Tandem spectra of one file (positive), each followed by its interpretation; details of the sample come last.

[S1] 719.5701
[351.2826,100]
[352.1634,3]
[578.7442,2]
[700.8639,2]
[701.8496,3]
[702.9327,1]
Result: Tentative composition C49H76NaO2+. This ion alone may not settle the call. Some main peaks are unassigned, so the spectrum may be mixed. Observed at 71.4 min.

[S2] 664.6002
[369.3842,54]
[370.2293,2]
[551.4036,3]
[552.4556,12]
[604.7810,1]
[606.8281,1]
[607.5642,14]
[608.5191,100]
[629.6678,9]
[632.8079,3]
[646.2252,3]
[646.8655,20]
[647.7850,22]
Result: Likely inorganic or metal-containing ion. A better scan would help confirm this. Confidence 0.61. Observed at 71.6 min.

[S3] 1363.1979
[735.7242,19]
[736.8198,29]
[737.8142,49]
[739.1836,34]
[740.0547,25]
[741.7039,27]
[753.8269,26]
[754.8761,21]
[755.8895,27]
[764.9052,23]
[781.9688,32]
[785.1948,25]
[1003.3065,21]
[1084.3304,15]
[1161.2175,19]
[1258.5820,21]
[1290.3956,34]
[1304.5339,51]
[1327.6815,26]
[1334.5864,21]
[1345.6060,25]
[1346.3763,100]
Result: The ion is C94H156NO4+. This ion alone may not settle the call. Some main peaks are unassigned, so the spectrum may be mixed. Observed at 71.7 min.

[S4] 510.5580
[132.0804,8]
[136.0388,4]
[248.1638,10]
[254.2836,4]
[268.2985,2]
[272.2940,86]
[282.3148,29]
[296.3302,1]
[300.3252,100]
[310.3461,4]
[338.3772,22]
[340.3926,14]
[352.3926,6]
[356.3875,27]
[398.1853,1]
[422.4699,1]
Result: Likely formula C34H72NO ([M]+, ion C34H72NO+). Confidence 0.74. Observed at 71.3 min.
Ranked candidates for C34H72NO [M]+: CCCCCCCCCCCCCCCCC[N+](CCO)(CCCC)CCCCCCCCCCC (in silico) (14%); something else (86%)
Assigned peaks: m/z 254.2836 C17H36N+; m/z 272.2940 C17H38NO+; m/z 282.3148 C19H40N+; m/z 300.3252 C19H42NO+; m/z 338.3772 C23H48N+; m/z 340.3926 C23H50N+; m/z 352.3926 C24H50N+; m/z 356.3875 C23H50NO+

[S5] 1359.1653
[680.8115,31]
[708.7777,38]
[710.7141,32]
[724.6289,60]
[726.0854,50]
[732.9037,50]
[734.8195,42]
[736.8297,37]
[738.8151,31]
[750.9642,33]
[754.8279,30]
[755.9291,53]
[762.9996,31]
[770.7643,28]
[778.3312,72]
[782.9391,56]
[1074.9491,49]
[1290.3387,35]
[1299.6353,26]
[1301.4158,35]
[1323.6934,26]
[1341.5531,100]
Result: Tentative composition C94H152NO4+. This ion alone may not settle the call. Some main peaks are unassigned, so the spectrum may be mixed. Observed at 71.2 min.

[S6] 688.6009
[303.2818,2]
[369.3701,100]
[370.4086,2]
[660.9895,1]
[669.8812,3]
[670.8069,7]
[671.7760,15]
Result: Tentative composition C47H78NO2+. Confidence 0.61. Observed at 71.1 min.
Ranked candidates for C47H74O2 [M+NH4]+: CCC=CCC=CCC=CCC=CCCCCCC(=O)OC1CCC2(C)C(=CCC3C2CCC2(C)C(C(C)C=CC(C)C(C)C)CCC32)C1 (27%); something else (73%)
Assigned peaks: m/z 369.3701 C24H49O2+

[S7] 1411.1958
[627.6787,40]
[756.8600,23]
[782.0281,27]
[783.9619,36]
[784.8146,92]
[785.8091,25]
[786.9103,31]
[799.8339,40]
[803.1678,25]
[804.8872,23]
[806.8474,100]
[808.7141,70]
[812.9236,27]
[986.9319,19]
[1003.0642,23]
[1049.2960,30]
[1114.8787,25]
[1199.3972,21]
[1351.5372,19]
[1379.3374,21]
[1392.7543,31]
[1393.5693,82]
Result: Tentative composition C98H156NO4+. This ion alone may not settle the call. Some main peaks are unassigned, so the spectrum may be mixed. Observed at 71.4 min.

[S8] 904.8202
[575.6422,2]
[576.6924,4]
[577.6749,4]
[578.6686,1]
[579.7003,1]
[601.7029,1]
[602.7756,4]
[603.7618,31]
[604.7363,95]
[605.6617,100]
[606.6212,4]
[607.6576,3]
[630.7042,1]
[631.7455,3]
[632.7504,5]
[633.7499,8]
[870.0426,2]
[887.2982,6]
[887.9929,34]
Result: Tentative composition C57H108NO6+. What was isolated is the M+2 isotope of that ion. Observed at 71.1 min.

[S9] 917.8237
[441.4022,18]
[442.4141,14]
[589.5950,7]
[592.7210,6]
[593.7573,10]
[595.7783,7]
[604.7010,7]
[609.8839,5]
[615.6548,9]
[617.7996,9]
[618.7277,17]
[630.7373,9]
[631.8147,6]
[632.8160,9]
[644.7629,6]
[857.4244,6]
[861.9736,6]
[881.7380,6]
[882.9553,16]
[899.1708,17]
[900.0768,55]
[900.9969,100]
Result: Tentative composition C57H109N2O6+. This ion alone may not settle the call. Observed at 71.3 min.

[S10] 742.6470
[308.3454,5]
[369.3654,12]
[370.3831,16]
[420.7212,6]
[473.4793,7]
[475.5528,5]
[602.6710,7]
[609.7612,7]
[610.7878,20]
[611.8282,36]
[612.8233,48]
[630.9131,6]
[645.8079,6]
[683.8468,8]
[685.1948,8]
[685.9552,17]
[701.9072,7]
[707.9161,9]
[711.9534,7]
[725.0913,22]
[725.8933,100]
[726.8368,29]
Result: Tentative composition C51H84NO2+. A better scan would help confirm this. Observed at 72.0 min.

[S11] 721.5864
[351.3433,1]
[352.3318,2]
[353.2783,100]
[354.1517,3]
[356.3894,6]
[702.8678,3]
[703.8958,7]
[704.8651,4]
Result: Tentatively the lipid CE 22:5 (C49H78O2, [M+Na]+). A better scan would help confirm this. Confidence 0.62. Observed at 72.0 min.
Assigned peaks: m/z 353.2783 C23H38NaO+

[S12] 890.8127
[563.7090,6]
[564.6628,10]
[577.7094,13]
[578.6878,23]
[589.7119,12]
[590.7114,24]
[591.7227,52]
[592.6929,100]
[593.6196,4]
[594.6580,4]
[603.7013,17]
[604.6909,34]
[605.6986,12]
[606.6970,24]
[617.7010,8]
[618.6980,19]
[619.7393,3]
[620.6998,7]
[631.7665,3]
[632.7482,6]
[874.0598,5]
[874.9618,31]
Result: Tentative composition C56H108NO6+. Observed at 71.5 min.

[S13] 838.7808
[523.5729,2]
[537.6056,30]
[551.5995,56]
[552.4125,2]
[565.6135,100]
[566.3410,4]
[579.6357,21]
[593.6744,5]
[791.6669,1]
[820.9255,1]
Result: Tentative composition C52H104NO6+. Confidence 0.72. Observed at 71.4 min.

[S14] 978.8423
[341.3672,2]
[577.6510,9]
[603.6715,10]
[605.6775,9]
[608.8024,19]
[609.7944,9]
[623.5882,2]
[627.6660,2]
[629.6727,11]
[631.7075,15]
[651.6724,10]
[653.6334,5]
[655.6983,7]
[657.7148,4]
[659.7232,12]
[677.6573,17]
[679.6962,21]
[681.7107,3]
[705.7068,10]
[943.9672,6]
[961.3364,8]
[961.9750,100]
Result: Tentative composition C63H112NO6+. Some main peaks are unassigned, so the spectrum may be mixed. Observed at 71.2 min.

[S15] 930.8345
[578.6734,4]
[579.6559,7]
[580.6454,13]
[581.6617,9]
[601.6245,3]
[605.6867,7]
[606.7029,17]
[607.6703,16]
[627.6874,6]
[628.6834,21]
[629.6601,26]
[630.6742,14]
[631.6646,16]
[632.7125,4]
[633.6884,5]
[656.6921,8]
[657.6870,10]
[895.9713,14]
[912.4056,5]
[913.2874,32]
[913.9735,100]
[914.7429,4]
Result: Tentative composition C59H110NO6+. What was isolated is the M+2 isotope of that ion. Observed at 71.5 min.

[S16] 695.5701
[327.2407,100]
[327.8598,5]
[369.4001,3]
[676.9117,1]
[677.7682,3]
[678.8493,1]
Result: The ion is C47H76NaO2+. A better scan would help confirm this. Some main peaks are unassigned, so the spectrum may be mixed. Observed at 71.8 min.

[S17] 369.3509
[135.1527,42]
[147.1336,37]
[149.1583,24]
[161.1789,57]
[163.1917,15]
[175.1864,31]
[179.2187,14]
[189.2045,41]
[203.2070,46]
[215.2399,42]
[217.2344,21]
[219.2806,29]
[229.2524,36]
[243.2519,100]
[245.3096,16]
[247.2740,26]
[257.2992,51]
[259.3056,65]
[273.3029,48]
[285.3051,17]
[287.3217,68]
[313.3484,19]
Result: The ion is C27H45+. A better scan would help confirm this. Some main peaks are unassigned, so the spectrum may be mixed. Observed at 71.0 min.

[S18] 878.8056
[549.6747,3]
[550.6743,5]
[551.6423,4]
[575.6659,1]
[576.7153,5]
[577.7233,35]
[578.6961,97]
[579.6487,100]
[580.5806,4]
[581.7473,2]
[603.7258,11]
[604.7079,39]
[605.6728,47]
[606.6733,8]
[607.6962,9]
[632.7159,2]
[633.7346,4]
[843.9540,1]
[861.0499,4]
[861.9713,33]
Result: Tentative composition C55H106NO6+. What was isolated is the M+2 isotope of that ion. Observed at 71.1 min.

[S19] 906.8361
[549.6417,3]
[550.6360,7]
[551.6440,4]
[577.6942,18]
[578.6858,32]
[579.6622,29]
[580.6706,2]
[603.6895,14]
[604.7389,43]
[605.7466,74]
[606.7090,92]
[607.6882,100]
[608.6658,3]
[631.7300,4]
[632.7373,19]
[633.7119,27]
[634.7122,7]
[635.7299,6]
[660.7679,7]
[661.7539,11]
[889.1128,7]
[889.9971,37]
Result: Tentative composition C57H110NO6+. What was isolated is the M+2 isotope of that ion. Observed at 71.8 min.

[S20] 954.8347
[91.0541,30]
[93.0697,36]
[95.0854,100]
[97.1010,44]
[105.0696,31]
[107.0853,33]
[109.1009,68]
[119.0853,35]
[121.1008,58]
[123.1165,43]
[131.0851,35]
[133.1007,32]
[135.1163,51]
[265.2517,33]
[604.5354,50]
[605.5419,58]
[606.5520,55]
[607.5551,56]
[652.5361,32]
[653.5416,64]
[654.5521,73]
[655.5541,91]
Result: Tentative composition C61H110NO6+. What was isolated is the M+2 isotope of that ion. Confidence 0.61. Observed at 71.0 min.

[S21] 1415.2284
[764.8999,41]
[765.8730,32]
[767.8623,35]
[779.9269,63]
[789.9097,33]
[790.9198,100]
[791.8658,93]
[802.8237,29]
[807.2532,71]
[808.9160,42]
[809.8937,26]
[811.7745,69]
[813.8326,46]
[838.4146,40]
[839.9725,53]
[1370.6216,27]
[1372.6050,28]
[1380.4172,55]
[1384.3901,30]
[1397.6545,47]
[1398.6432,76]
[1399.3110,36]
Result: Tentative composition C98H160NO4+. This ion alone may not settle the call. Some main peaks are unassigned, so the spectrum may be mixed. Observed at 71.9 min.

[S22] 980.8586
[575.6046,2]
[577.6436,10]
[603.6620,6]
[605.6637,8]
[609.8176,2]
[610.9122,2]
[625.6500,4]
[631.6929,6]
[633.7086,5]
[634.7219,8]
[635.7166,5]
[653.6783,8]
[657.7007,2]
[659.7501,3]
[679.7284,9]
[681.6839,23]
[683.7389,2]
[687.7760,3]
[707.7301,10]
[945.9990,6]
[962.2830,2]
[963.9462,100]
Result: Tentative composition C63H114NO6+. Some main peaks are unassigned, so the spectrum may be mixed. Observed at 71.6 min.

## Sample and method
Organism or sample type: Homo sapiens
Acquired on: LTQ Orbitrap Velos
Sample metadata: treatment: mock infection (control); time: 12 h; material: primary lung fibroblasts; method: lipidomics LC-MS/MS, HSST3 column, positive mode
Project: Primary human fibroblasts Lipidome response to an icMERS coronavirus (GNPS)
